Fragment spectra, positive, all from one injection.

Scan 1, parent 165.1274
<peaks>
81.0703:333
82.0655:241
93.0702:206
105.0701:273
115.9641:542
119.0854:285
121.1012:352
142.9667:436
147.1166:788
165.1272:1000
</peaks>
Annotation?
Small ions: 147.1166 C11H15+, 119.0854 C9H11+, 105.0701 C8H9+, 93.0702 C7H9+, 81.0703 C6H9+. Formula: undetermined. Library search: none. Retention 188 s.

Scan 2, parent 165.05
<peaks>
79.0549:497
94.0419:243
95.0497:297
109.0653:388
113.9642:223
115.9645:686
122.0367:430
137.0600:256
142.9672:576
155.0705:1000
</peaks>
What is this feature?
Formula: undetermined. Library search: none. Retention 195 s.

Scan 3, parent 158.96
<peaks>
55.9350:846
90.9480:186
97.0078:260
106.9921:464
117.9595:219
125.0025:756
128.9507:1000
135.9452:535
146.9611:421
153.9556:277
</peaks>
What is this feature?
Likely inorganic or metal-containing ion. Retention 189 s.

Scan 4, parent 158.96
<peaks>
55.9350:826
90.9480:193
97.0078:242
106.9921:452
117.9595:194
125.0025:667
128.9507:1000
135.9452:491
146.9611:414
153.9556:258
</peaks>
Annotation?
Likely inorganic or metal-containing ion. Retention 186 s.

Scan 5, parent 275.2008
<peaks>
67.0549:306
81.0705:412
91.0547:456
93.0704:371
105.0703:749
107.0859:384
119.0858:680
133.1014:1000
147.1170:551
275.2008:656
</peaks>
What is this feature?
Small ions: 147.1170 C11H15+, 133.1014 C10H13+, 119.0858 C9H11+, 107.0859 C8H11+, 105.0703 C8H9+, 93.0704 C7H9+, 91.0547 C7H7+, 81.0705 C6H9+. Formula: undetermined. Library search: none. Retention 200 s.

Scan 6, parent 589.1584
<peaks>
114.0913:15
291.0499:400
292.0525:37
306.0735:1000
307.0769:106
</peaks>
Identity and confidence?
Formula: undetermined. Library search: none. Retention 201 s.

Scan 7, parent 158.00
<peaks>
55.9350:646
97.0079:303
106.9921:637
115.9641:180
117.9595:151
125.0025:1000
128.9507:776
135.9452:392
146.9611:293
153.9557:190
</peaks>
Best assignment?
Likely inorganic or metal-containing ion. Retention 187 s.

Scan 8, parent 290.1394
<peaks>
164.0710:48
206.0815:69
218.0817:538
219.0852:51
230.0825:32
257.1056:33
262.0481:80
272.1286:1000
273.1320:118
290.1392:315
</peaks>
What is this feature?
Formula: undetermined. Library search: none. Retention 195 s.

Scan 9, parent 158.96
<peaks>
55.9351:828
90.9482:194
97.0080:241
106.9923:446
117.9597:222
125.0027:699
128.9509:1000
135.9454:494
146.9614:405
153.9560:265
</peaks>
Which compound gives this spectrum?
Likely inorganic or metal-containing ion. Retention 193 s.

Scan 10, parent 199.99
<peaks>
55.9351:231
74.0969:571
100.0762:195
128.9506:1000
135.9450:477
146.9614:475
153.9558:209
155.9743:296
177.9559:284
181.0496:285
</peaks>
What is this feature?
Likely iron adduct ion: FeC4H13O3Cl+. Retention 189 s.

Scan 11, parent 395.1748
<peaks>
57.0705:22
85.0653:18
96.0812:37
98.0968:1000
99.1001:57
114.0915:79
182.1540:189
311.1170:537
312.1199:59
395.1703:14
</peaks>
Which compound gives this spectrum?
Small ions: 114.0915 C6H12NO+, 98.0968 C6H12N+. Formula: undetermined. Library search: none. Retention 198 s.

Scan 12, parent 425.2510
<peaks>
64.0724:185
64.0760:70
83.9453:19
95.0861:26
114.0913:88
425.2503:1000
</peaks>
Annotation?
Small ions: 114.0913 C6H12NO+, 95.0861 C7H11+. Formula: undetermined. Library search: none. Retention 190 s.

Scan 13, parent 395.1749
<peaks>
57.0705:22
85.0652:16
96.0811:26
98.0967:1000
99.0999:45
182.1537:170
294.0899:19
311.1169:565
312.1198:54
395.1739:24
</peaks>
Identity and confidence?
Small ions: 98.0967 C6H12N+. Formula: undetermined. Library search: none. Retention 191 s.

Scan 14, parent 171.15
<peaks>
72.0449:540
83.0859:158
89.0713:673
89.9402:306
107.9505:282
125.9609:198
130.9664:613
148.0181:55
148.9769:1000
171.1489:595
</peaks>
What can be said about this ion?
Small ions: 89.0713 C3H9N2O+, 83.0859 C6H11+, 72.0449 C3H6NO+. Formula: undetermined. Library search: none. Retention 189 s.

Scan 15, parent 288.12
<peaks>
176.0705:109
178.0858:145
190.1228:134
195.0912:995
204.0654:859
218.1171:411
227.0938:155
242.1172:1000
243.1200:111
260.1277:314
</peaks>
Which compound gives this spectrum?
Formula: undetermined. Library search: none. Retention 186 s.

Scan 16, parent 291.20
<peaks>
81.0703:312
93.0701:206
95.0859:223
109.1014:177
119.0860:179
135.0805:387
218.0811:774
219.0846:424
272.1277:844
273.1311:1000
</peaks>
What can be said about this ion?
Small ions: 81.0703 C6H9+. Formula: undetermined. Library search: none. Retention 202 s.

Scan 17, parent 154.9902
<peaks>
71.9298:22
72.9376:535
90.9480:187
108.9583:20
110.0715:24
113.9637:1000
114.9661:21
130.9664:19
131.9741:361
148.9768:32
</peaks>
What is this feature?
Likely inorganic or metal-containing ion. Retention 187 s.

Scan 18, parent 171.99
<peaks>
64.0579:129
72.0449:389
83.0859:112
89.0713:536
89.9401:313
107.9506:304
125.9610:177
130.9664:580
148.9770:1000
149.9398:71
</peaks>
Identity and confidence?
Likely inorganic or metal-containing ion. Retention 191 s.

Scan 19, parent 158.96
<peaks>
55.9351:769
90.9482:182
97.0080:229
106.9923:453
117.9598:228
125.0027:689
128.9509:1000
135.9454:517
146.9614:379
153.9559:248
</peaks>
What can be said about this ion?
Likely inorganic or metal-containing ion. Retention 197 s.

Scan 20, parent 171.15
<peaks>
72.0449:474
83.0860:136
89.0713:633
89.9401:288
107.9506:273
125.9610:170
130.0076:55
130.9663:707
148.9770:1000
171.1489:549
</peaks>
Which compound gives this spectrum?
Small ions: 89.0713 C3H9N2O+, 83.0860 C6H11+, 72.0449 C3H6NO+. Formula: undetermined. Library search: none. Retention 185 s.

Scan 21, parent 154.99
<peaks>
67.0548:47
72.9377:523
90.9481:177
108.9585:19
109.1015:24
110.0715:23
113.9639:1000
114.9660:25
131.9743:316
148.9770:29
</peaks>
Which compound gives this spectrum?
Likely inorganic or metal-containing ion. Retention 201 s.

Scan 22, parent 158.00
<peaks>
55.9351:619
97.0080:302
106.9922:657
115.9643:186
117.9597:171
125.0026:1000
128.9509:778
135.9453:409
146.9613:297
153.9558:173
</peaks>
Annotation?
Likely inorganic or metal-containing ion. Retention 198 s.

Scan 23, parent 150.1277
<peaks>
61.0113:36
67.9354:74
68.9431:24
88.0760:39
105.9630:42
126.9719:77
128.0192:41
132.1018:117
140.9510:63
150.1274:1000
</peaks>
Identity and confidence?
Formula: undetermined. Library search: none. Retention 187 s.

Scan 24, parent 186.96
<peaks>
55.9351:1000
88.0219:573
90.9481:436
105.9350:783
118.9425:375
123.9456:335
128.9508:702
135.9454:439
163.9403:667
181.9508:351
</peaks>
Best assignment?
Likely inorganic or metal-containing ion. Retention 184 s.

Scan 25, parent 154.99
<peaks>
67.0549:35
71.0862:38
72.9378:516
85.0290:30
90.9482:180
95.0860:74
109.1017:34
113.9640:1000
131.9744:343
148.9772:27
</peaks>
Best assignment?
Likely inorganic or metal-containing ion. Retention 194 s.

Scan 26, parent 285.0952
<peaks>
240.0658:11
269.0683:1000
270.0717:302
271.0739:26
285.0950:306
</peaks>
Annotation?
C16H14NO4+; most likely C16H13NO4 as [M+H]+. No structure assigned. The selected precursor is its M+1 isotope peak. Retention 196 s.

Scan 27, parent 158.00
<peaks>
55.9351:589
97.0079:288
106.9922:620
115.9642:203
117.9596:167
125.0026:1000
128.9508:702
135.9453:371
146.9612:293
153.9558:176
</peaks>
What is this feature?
Likely inorganic or metal-containing ion. Retention 202 s.

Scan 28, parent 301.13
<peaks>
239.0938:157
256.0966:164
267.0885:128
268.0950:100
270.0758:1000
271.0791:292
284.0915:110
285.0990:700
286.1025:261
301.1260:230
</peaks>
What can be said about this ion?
Formula: undetermined. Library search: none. Retention 202 s.

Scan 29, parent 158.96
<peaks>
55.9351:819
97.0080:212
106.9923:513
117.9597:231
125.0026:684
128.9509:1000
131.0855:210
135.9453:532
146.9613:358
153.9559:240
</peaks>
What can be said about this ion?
Likely inorganic or metal-containing ion. Retention 200 s.

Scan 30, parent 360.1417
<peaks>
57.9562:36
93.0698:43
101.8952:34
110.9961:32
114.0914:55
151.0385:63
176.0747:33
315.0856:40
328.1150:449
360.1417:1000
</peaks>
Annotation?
Small ions: 114.0914 C6H12NO+, 93.0698 C7H9+. Formula: undetermined. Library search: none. Retention 185 s.

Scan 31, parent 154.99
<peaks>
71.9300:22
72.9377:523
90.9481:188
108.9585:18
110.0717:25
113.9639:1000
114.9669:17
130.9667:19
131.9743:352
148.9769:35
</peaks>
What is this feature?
Likely inorganic or metal-containing ion. Retention 198 s.

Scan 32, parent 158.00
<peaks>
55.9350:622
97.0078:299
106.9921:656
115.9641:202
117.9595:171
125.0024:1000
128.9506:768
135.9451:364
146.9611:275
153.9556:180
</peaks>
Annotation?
Likely inorganic or metal-containing ion. Retention 191 s.

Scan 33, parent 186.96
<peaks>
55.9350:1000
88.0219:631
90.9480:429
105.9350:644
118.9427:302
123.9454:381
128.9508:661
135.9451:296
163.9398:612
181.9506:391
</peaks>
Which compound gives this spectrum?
Likely inorganic or metal-containing ion. Retention 189 s.

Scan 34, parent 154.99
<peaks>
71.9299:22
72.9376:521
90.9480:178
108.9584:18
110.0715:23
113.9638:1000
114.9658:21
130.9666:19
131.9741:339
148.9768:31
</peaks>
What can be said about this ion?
Likely inorganic or metal-containing ion. Retention 191 s.

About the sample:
Sample origin: Euphorbiaceae
Instrument: Q-Exactive Plus
Preparation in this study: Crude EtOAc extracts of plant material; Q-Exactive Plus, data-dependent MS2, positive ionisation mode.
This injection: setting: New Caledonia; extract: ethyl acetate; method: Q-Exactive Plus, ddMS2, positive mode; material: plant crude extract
Project: New Caledonian Euphorbiaceae part1
